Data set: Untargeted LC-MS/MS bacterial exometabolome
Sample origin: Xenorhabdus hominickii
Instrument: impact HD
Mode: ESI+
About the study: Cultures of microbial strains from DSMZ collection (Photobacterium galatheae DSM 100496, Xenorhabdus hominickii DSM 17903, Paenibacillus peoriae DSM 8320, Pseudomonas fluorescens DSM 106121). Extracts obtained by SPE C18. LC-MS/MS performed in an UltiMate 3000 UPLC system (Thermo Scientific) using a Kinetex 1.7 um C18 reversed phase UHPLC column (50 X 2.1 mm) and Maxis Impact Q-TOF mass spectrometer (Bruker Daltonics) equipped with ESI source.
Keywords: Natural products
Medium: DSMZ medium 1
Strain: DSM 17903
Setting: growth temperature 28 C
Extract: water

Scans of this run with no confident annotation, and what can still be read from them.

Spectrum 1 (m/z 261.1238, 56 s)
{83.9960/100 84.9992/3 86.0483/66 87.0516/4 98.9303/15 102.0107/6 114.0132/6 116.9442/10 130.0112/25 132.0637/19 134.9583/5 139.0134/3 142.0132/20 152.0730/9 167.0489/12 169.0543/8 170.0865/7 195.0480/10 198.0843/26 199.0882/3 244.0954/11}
Mass differences fit NH3 to 244.0954. No formula scored well. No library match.

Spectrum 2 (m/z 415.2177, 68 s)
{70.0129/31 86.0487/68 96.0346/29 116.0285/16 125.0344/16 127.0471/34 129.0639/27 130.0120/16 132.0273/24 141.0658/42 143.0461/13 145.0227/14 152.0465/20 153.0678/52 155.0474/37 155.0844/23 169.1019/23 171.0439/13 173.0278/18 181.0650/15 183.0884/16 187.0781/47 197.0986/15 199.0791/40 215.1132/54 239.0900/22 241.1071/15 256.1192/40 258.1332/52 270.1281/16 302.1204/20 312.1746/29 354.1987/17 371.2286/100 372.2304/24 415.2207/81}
Mass differences fit CO2 to 371.2286. Small ions: 169.1019 C13H13+. No formula scored well. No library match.

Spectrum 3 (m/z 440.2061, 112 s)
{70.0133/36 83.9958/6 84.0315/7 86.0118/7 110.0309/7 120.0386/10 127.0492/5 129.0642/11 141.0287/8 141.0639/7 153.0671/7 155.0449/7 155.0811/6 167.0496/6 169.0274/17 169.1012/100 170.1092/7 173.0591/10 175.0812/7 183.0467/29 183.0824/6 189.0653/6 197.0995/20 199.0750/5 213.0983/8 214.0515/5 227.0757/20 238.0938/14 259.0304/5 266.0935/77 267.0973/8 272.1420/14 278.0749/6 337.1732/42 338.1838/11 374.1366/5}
Small ions: 169.1012 C13H13+, 141.0287 C5H5N2O3+. No formula scored well. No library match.

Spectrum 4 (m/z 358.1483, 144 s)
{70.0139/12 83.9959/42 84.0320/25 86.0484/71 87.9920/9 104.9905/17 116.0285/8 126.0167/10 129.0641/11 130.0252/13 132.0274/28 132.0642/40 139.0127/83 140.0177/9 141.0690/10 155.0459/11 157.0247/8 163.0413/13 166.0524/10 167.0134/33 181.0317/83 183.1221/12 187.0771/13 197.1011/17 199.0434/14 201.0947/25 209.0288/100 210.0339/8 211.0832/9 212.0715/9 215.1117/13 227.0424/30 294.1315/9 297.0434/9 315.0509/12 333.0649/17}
Small ions: 139.0127 C5H3N2O3+, 132.0642 C5H10NO3+. No formula scored well. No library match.

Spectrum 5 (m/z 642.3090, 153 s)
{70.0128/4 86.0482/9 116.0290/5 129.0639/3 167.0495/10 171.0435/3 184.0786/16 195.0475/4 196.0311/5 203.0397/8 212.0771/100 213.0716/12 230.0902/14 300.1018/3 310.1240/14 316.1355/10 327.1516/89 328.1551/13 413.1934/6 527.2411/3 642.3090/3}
Tentative formulas, best first: C30H48N3O10S+ (score 0.14, explains 94%). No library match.

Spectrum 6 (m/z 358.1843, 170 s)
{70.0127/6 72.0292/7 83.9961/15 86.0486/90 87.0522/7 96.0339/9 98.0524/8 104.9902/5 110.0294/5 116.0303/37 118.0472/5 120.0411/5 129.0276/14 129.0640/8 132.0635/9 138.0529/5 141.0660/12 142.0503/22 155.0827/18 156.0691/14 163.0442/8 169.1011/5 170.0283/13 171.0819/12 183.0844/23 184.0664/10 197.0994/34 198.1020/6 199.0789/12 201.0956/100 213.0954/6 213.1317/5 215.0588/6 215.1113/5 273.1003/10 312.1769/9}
Small ions: 169.1011 C13H13+, 142.0503 C6H8NO3+. No formula scored well. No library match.

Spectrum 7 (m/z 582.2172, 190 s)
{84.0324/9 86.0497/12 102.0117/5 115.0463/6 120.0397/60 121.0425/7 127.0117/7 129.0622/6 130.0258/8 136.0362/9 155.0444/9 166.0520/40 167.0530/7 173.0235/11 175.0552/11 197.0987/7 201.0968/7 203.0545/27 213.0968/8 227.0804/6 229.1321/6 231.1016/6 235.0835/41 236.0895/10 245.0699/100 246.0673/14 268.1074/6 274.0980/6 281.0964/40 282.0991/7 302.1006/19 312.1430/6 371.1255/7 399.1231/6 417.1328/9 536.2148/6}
Tentative formulas, best first: C22H36N3O15+ (score 0.11, explains 93%). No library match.

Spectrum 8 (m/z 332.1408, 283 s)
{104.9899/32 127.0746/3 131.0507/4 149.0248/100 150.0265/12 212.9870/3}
Tentative formulas, best first: C18H23NO3P+ (score 0.31, explains 80%). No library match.

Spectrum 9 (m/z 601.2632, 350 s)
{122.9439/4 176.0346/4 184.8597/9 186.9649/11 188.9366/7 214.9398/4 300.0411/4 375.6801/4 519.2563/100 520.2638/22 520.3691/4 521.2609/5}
Tentative formulas, best first: C28H47N2O6P2S+ (score 0.66, explains 82%). The first would be C28H46N2O6P2S as [M+H]+. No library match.

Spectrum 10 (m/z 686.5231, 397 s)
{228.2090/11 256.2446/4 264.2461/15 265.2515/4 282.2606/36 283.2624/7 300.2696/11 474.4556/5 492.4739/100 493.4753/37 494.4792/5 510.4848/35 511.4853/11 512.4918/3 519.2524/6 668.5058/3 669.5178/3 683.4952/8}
Likely formula C38H71NO9 ([M+H]+, ion C38H72NO9+). Class: Sphingolipids.
Fragment ions: 510.4848: C32H64NO3+ loss of C6H8O6; 492.4739: C32H62NO2+ loss of C6H10O7; 474.4556: C28H60NO4+; 300.2696: C21H34N+
Ranked candidates for C38H73NO10 [M+H-H2O]+: Alpha-Galactouronosylceramide II, CCCCCCCCCCCCCCCC(O)C(COC1OC(C(=O)O)C(O)C(O)C1O)NC(=O)C(O)CCCCCCCCCCCC: 0.12; none of these: 0.88
